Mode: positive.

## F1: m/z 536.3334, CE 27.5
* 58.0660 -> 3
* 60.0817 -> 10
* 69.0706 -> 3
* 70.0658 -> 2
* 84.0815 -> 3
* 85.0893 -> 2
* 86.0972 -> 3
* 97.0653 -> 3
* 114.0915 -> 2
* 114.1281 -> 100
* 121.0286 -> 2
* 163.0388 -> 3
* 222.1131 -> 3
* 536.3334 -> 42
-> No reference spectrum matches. Ranked ion formulas (unconfirmed): C28H46N3O7+ (score 0.48, explains 84%). Small ions: 114.1281 C7H16N+.

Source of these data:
Species named by the depositors: Selaginella moellendorffii
Acquired on: Q Exactive
Data set: Reference metabolome of Selaginella moellendorffii, several tissues, redundant spectra removed
